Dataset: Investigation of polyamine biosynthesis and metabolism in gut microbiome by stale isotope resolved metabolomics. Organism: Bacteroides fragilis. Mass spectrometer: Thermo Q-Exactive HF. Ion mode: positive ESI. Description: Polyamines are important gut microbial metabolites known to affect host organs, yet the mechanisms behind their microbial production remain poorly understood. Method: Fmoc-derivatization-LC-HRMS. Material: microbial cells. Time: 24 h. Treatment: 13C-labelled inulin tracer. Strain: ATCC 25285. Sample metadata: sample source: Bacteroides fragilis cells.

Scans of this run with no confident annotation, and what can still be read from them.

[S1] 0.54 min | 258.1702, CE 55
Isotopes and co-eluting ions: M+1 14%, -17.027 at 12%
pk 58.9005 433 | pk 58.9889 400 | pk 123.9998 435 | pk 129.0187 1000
Ion formula probably C13H24NO4+. Much of the strong signal is not assigned to this ion.

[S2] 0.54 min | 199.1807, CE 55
pk 55.0551 457 C4H7+ | pk 57.0709 162 C4H9+ | pk 58.0660 230 C3H8N+ | pk 69.0707 397 C5H9+ | pk 74.0972 1000 C4H12N+ | pk 81.0704 238 C6H9+ | pk 81.1010 173 | pk 83.0863 285 C6H11+ | pk 95.0863 198 C7H11+ | pk 100.0764 291 C5H10NO+ | pk 115.0546 233 | pk 117.8565 183 | pk 143.0493 197
Ion formula probably C11H23N2O+. The spectrum may be mixed.

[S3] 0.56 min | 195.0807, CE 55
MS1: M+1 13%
pk 55.9353 144 | pk 72.9379 78 | pk 90.9484 46 | pk 109.9592 16 | pk 113.9642 75 | pk 131.9747 31 | pk 135.0443 47 | pk 144.9234 38 | pk 150.9768 72 | pk 152.0624 230 C12H8+• | pk 156.9871 63 | pk 165.0704 272 C13H9+ | pk 166.0780 69 | pk 166.9715 160 | pk 167.0859 1000 C13H11+ | pk 168.0893 83 | pk 169.0653 31 | pk 174.9850 16 | pk 176.0626 86 | pk 177.0704 251 C14H9+ | pk 180.8882 124 | pk 181.0648 14 | pk 183.9122 20 | pk 183.9252 39 | pk 184.9822 47 | pk 185.9402 19 | pk 186.9358 29 | pk 195.0808 306 C14H11O+ (precursor)
The ion is C14H11O+. This scan alone may not settle the call.

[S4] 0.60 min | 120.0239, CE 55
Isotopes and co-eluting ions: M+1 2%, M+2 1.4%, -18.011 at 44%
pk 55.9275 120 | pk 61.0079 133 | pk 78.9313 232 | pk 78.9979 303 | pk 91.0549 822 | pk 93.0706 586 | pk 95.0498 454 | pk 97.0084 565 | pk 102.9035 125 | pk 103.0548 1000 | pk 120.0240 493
Unassigned.

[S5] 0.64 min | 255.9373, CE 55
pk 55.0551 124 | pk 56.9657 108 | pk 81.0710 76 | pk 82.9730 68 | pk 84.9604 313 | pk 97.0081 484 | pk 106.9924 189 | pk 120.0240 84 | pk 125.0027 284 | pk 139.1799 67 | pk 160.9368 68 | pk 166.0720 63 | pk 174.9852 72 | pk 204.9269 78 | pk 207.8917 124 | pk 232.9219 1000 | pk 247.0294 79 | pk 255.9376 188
Likely inorganic or metal-containing ion.

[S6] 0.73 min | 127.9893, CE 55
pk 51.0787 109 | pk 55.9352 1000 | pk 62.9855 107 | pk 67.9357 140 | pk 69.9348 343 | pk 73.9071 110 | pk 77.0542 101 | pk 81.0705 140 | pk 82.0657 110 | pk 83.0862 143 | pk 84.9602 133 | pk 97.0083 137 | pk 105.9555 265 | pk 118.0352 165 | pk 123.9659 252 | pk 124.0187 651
No annotation. The spectrum may be mixed.

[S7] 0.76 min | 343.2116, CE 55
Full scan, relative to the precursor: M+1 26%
pk 58.0638 182 | pk 111.0081 458 C5H3O3+ | pk 131.8636 216 | pk 139.0028 1000 | pk 157.0135 364 C6H5O5+ | pk 262.0699 201
C18H31O6+; most likely C18H30O6 as [M+H]+. No structure assigned.
Candidates, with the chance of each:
  tributyl (Z)-prop-1-ene-1,2,3-tricarboxylate, CCCCOC(=O)C=C(CC(=O)OCCCC)C(=O)OCCCC as [M+H]+ 18%
  Tributyl citrate, CCCCOC(=O)CC(O)(CC(=O)OCCCC)C(=O)OCCCC as [M+H-H2O]+ 6%
  tributyl cyclopropane-1,2,3-tricarboxylate, CCCCOC(=O)C1C(C(=O)OCCCC)C1C(=O)OCCCC as [M+H]+ 3%
  something else 73%

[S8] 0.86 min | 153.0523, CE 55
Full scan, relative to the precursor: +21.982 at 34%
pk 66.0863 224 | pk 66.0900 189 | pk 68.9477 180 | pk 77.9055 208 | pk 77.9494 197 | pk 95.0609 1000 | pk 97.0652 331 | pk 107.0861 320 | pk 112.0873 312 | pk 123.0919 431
Fragments with one fitting formula: 97.0652 C6H9O+, 95.0609 C5H7N2+.
